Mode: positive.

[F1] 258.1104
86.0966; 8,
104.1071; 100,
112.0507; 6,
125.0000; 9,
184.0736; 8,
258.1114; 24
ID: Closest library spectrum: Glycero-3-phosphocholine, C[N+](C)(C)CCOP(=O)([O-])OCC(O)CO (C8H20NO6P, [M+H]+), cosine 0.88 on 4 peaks; too weak to name it. Formula candidates: C8H21NO6P+ 0.43. By mass alone: 112.0507 C4H6N3O+, 104.1071 C5H14NO+, 86.0966 C5H12N+. Eluted at 40 s.

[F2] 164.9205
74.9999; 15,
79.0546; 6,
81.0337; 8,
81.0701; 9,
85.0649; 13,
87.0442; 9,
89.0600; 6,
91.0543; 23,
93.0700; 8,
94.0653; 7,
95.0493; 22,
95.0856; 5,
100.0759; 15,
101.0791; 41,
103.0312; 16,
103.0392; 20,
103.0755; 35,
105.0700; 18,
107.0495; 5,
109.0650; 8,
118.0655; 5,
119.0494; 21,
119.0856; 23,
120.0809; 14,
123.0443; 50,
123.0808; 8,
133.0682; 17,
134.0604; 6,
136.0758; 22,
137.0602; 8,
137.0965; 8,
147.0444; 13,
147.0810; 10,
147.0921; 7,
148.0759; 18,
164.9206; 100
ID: No annotation. Eluted at 40 s.

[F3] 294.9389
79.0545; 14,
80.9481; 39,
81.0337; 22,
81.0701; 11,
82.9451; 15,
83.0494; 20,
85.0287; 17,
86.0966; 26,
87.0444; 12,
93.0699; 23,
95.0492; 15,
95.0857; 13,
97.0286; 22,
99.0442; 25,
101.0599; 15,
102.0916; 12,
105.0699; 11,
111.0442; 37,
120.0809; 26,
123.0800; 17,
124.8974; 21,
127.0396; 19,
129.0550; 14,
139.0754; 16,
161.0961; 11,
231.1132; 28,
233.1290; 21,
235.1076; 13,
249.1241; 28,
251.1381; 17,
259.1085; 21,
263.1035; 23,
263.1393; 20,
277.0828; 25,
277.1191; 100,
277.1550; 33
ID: Likely inorganic or metal-containing ion. A better scan would help confirm this. Confidence 0.78. Eluted at 39 s.

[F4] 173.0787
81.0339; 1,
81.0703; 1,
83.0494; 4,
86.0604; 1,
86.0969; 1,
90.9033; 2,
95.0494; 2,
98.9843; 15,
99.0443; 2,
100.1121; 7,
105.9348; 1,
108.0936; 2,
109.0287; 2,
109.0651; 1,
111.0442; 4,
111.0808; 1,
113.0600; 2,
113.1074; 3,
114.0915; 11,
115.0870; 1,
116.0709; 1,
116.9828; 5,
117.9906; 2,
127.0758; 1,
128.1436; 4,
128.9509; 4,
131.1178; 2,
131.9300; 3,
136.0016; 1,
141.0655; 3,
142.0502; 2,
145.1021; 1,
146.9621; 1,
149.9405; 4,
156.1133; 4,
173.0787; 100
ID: Ion formula probably C6H14NaO4+. This spectrum alone may not be enough to confirm it. Eluted at 41 s.

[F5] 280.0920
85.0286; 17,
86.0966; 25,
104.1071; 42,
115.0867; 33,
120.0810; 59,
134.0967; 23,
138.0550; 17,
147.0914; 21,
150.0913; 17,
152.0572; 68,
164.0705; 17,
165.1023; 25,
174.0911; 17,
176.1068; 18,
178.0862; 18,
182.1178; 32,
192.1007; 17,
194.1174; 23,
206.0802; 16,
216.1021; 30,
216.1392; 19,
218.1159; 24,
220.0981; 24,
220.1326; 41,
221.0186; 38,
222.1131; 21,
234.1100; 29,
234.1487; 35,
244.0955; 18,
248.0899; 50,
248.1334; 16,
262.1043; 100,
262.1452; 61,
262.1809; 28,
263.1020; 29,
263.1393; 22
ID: Composition C8H20NNaO6P+; not identified further. A better scan would help confirm this. Eluted at 40 s.

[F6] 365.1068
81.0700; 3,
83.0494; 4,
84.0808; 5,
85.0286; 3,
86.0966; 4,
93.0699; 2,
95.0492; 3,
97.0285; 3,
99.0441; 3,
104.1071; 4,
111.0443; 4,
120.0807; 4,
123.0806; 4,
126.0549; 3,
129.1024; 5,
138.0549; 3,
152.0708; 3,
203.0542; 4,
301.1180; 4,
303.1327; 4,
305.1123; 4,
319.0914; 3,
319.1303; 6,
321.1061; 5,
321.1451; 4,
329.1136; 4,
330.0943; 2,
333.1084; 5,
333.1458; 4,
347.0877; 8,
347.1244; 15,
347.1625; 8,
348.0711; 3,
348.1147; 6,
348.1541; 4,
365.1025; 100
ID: Likely metal adduct ion. Confidence 0.51. Eluted at 40 s.

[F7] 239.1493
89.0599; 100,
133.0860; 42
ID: [M+H]+ of C10H22O6, probably pentaethylene glycol, OCCOCCOCCOCCOCCO. Class: Organooxygen compounds. Confidence 0.84. Eluted at 42 s.
Fragment ions: 89.0599 = C4H9O2+ loss of C6H14O4; 133.0860 = C6H13O3+ loss of C4H10O3
Chance of each structure for C10H22O6 [M+H]+: pentaethylene glycol, OCCOCCOCCOCCOCCO 0.84; other 0.16

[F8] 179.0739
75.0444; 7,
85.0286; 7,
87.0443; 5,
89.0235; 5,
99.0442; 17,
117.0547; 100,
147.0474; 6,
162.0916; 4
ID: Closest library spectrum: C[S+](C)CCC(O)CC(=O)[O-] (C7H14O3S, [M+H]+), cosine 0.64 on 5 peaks; too weak to name it. Formula candidates: C7H15O3S+ 0.84. If right, neutral C7H14O3S, [M+H]+. Under C7H15O3S+: peaks explained: 147.0474 C6H11O2S+, 117.0547 C5H9O3+, 99.0442 C5H7O2+, 89.0235 C3H5O3+, 87.0443 C4H7O2+, 85.0286 C4H5O2+, 75.0444 C3H7O2+. Eluted at 41 s.

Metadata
Source given for the study: Ocean Environmental Samples
Instrument: Q Exactive
Study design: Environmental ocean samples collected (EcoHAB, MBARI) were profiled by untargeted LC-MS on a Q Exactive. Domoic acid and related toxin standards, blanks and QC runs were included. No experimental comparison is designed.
Sample metadata: method: Q Exactive
Study: 220420 EcoHABMBARI0421 EnvMetabOrbi
Keywords: Ocean
Repository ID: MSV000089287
